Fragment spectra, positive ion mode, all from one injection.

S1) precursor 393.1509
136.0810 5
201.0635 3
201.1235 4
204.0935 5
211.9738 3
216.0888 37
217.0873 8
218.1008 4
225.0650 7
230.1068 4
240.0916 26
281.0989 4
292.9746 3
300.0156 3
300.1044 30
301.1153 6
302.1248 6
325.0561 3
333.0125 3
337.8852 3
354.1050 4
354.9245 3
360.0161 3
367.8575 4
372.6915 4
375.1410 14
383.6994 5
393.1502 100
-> Ion C16H21N6O6+, likely [M+H]+ of C16H20N6O6; structure open. This scan alone may not settle the call. RT = 2.3 min.
Peak assignments: 201.1235: C9H17N2O3+; 216.0888: C10H10N5O+; 225.0650: C13H9N2O2+; 281.0989: C10H13N6O4+; 301.1153: C11H17N4O6+ loss of C5H4N2; 302.1248: C14H16N5O3+ loss of C2H5NO3; 375.1410: C16H19N6O5+ loss of H2O; 393.1502: C16H21N6O6+ (precursor)
Ranked candidates for C16H20N6O6 [M+H]+: COC(=O)NC(C(=O)OC)C(O)Cc1c(C)nc2n(C)c3nc[nH]c3c(=O)n12 0.28; none of these 0.72

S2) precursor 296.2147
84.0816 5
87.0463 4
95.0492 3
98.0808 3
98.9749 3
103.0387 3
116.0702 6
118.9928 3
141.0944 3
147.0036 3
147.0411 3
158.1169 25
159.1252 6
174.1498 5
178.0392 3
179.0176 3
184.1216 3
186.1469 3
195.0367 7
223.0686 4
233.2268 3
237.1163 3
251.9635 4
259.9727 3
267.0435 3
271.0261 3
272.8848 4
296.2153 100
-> Fragments with one fitting formula: 84.0816 C5H10N+. No formula scored well. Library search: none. RT = 2.3 min

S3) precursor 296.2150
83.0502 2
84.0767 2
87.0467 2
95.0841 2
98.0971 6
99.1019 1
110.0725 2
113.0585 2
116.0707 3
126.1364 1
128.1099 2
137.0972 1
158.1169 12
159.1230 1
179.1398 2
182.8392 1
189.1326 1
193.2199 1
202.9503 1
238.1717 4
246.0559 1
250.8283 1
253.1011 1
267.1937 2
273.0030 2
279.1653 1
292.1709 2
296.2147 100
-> Fragments with one fitting formula: 98.0971 C6H12N+, 83.0502 C5H7O+. No formula scored well. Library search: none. RT = 2.3 min

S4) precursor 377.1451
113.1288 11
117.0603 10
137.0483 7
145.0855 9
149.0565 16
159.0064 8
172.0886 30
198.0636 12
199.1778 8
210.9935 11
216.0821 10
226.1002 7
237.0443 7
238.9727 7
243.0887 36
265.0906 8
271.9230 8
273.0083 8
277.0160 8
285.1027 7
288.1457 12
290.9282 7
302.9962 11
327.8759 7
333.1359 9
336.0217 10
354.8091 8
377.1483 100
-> Tentatively Riboflavin, Cc1cc2nc3c(=O)[nH]c(=O)nc-3n(CC(O)C(O)C(O)CO)c2cc1C (C17H20N4O6, [M+H]+). RT = 2.3 min

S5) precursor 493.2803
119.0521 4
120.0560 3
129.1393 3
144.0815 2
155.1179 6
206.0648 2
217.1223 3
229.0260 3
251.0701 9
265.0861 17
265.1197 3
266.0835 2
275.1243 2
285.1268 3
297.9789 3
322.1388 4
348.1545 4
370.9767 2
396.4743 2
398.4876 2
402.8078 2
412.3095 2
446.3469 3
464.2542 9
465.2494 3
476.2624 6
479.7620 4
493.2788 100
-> Tentatively O=C1C2c3cc(ccc3OC2c2ccc(O)cc2)C2CC(O)=NCCCN1CCCCNCCCN2 or a related isomer (C28H36N4O4, [M+H]+). This scan alone may not settle the call. RT = 2.5 min.
Peak assignments: 120.0560: C6H6N3+; 129.1393: C7H17N2+; 144.0815: C10H10N+; 155.1179: C8H15N2O+; 217.1223: C14H17O2+; 251.0701: C16H11O3+; 265.0861: C17H13O3+; 265.1197: C13H17N2O4+; 285.1268: C21H17O+; 464.2542: C27H34N3O4+ loss of CH3N; 465.2494: C26H33N4O4+ loss of C2H4; 493.2788: C28H37N4O4+ (precursor)
Ranked candidates for C28H36N4O4 [M+H]+: O=C1C2c3cc(ccc3OC2c2ccc(O)cc2)C2CC(O)=NCCCN1CCCCNCCCN2 0.38; O=C1CC2NCCCNCCCCN(CCCN1)C(=O)C1c3c(cccc32)OC1c1ccc(O)cc1 0.11; O=C1CC2NCCCNCCCCN(CCCN1)C(=O)C=Cc1ccc(O)c(c1)Oc1ccc2cc1 0.05; none of these 0.46

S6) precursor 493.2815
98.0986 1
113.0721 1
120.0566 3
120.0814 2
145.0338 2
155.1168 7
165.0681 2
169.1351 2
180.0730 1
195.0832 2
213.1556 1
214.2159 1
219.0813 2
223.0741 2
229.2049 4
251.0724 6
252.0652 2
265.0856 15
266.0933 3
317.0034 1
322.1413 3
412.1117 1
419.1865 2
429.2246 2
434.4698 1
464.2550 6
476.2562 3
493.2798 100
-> Tentatively O=C1C2c3cc(ccc3OC2c2ccc(O)cc2)C2CC(O)=NCCCN1CCCCNCCCN2 or a related isomer (C28H36N4O4, [M+H]+). This scan alone may not settle the call. RT = 2.5 min.
Peak assignments: 113.0721: C5H9N2O+; 120.0566: C6H6N3+; 120.0814: C8H10N+; 155.1168: C8H15N2O+; 214.2159: C13H28NO+; 219.0813: C16H11O+; 252.0652: C15H10NO3+; 265.0856: C17H13O3+; 266.0933: C15H12N3O2+; 464.2550: C27H34N3O4+ loss of CH3N; 476.2562: C28H34N3O4+ loss of NH3; 493.2798: C28H37N4O4+ (precursor)
Ranked candidates for C28H36N4O4 [M+H]+: O=C1C2c3cc(ccc3OC2c2ccc(O)cc2)C2CC(O)=NCCCN1CCCCNCCCN2 0.38; O=C1CC2NCCCNCCCCN(CCCN1)C(=O)C1c3c(cccc32)OC1c1ccc(O)cc1 0.11; O=C1CC2NCCCNCCCCN(CCCN1)C(=O)C=Cc1ccc(O)c(c1)Oc1ccc2cc1 0.05; none of these 0.46

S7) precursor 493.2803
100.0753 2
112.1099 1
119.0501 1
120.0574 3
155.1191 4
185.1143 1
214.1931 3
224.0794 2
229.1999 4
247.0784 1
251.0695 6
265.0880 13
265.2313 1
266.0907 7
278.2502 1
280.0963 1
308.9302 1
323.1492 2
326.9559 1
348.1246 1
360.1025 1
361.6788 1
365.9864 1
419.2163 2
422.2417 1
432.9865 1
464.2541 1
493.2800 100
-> Tentatively O=C1C2c3cc(ccc3OC2c2ccc(O)cc2)C2CC(O)=NCCCN1CCCCNCCCN2 or a related isomer (C28H36N4O4, [M+H]+). This scan alone may not settle the call. RT = 2.5 min.
Peak assignments: 100.0753: C5H10NO+; 119.0501: C8H7O+; 155.1191: C8H15N2O+; 251.0695: C16H11O3+; 266.0907: C15H12N3O2+; 278.2502: C18H32NO+; 280.0963: C17H14NO3+; 323.1492: C18H19N4O2+; 348.1246: C21H18NO4+; 422.2417: C25H32N3O3+ loss of C3H5NO; 464.2541: C27H34N3O4+ loss of CH3N; 493.2800: C28H37N4O4+ (precursor)
Ranked candidates for C28H36N4O4 [M+H]+: O=C1C2c3cc(ccc3OC2c2ccc(O)cc2)C2CC(O)=NCCCN1CCCCNCCCN2 0.34; O=C1CC2NCCCNCCCCN(CCCN1)C(=O)C1c3c(cccc32)OC1c1ccc(O)cc1 0.10; O=C1CC2NCCCNCCCCN(CCCN1)C(=O)C=Cc1ccc(O)c(c1)Oc1ccc2cc1 0.05; none of these 0.51

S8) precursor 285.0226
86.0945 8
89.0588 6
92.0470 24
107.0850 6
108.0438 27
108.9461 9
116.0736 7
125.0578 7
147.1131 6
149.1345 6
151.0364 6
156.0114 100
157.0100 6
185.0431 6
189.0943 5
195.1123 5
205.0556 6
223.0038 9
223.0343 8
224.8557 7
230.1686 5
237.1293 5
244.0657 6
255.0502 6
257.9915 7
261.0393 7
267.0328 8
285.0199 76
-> Tentatively Sulfachloropyridazine, Nc1ccc(S(=O)(=O)Nc2ccc(Cl)nn2)cc1 (C10H9ClN4O2S, [M+H]+). RT = 2.5 min.
Peak assignments: 108.0438: C6H6NO+; 156.0114: C6H6NO2S+; 205.0556: C9H9N4S+ loss of CHClO2; 285.0199: C10H10ClN4O2S+ (precursor)
Ranked candidates for C10H9ClN4O2S [M+H]+: Sulfachloropyridazine, Nc1ccc(S(=O)(=O)Nc2ccc(Cl)nn2)cc1 0.58; Sulfaclozine, Nc1ccc(S(=O)(=O)Nc2cncc(Cl)n2)cc1 0.21; none of these 0.21

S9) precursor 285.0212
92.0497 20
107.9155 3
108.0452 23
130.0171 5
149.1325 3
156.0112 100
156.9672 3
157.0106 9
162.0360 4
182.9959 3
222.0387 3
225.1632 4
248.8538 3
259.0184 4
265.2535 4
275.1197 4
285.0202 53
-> [M+H]+ of C10H9ClN4O2S, probably Sulfachloropyridazine, Nc1ccc(S(=O)(=O)Nc2ccc(Cl)nn2)cc1. RT = 2.5 min.
Peak assignments: 92.0497: C6H6N+ from *c1ccc(N)cc1; 108.0452: C6H6NO+; 130.0171: C4H5ClN3+ from *Nc1ccc(Cl)nn1; 156.0112: C6H6NO2S+ from *S(=O)(=O)c1ccc(N)cc1; 285.0202: C10H10ClN4O2S+ (precursor)
Ranked candidates for C10H9ClN4O2S [M+H]+: Sulfachloropyridazine, Nc1ccc(S(=O)(=O)Nc2ccc(Cl)nn2)cc1 0.87; Sulfaclozine, Nc1ccc(S(=O)(=O)Nc2cncc(Cl)n2)cc1 0.04; none of these 0.09

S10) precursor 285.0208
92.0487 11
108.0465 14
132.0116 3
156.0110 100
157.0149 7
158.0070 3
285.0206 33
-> [M+H]+ of C10H9ClN4O2S, probably Sulfachloropyridazine, Nc1ccc(S(=O)(=O)Nc2ccc(Cl)nn2)cc1. RT = 2.5 min.
Peak assignments: 92.0487: C6H6N+ from *c1ccc(N)cc1; 156.0110: C6H6NO2S+ from *S(=O)(=O)c1ccc(N)cc1; 285.0206: C10H10ClN4O2S+ (precursor)
Ranked candidates for C10H9ClN4O2S [M+H]+: Sulfachloropyridazine, Nc1ccc(S(=O)(=O)Nc2ccc(Cl)nn2)cc1 0.88; Sulfaclozine, Nc1ccc(S(=O)(=O)Nc2cncc(Cl)n2)cc1 0.04; none of these 0.08

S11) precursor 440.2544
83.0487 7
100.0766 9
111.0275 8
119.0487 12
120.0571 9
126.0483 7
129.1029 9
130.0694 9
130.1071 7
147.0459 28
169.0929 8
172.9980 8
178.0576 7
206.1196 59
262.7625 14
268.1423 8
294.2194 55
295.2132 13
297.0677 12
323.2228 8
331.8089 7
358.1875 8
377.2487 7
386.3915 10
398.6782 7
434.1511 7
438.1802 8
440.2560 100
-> Ion C25H34N3O4+, likely [M+H]+ of C25H33N3O4; structure open. RT = 2.5 min

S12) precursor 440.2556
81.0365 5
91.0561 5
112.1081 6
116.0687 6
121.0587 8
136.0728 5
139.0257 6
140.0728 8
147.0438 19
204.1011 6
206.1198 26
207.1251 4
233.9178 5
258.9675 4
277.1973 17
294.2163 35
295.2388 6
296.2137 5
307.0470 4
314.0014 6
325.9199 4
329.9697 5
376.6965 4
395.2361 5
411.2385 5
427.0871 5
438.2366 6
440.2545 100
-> Ion C25H34N3O4+, likely [M+H]+ of C25H33N3O4; structure open. RT = 2.6 min

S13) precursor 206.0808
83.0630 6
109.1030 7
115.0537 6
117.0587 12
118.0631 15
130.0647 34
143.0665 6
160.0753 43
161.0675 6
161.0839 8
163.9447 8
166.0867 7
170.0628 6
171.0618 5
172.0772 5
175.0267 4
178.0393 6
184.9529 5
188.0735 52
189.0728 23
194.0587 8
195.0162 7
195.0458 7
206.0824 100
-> Ion C11H12NO3+, likely [M+H]+ of C11H11NO3; structure open. RT = 2.6 min

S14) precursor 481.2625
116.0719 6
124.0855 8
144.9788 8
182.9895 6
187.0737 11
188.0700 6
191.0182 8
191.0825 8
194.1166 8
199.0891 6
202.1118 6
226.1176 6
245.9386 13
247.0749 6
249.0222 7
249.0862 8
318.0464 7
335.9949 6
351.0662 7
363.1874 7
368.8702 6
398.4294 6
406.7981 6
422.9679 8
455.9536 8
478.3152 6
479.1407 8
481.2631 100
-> Composition C20H42NaO11+; not identified further. Another ion of the same compound would help confirm this. RT = 2.6 min

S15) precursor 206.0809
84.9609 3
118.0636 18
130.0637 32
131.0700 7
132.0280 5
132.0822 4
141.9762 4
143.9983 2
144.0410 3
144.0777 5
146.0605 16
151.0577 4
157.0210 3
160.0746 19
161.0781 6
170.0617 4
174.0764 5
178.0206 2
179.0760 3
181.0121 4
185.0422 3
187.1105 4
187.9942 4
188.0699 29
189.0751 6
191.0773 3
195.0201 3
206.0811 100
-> [M+H]+ of C11H11NO3, probably Indolelactic acid, O=C(O)C(O)Cc1c[nH]c2ccccc12. RT = 2.6 min

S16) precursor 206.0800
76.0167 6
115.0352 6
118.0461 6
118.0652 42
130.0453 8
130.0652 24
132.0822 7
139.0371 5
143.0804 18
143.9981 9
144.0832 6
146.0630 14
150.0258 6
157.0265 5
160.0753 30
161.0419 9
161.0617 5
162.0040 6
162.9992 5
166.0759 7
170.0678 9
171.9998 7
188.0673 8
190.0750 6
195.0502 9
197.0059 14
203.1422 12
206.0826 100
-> Ion formula probably C11H12NO3+. RT = 2.6 min

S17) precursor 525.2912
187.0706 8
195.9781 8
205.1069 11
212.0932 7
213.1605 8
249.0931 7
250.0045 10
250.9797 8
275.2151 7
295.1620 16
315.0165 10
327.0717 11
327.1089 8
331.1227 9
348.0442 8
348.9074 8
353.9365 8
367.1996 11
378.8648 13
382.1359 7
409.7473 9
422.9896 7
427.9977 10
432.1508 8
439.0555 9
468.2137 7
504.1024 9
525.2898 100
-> Ion formula probably C22H46NaO12+. Another ion of the same compound would help confirm this. RT = 2.6 min

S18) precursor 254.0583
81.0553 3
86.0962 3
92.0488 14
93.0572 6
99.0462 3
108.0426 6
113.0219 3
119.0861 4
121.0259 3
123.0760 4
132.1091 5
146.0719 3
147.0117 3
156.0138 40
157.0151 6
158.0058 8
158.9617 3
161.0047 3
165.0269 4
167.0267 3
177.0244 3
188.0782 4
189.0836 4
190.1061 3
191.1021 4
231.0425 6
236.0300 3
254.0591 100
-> Ion C10H12N3O3S+, likely [M+H]+ of C10H11N3O3S; structure open. RT = 2.7 min

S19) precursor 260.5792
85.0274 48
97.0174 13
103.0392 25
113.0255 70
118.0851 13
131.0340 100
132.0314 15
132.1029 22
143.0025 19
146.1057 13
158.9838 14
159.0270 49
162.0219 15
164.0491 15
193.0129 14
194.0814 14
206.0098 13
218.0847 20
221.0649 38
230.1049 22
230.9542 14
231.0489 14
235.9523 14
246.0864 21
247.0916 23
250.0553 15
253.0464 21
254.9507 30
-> No formula scored well. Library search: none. RT = 2.8 min

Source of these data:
Organism: Homo sapiens
Mass spectrometer: impact
Time: day 12
Method: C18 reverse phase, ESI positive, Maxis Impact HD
Extract: ethanol-water (9:1)
Material: feces
Clinical group: healthy
Title: Malawi Legume Study
MassIVE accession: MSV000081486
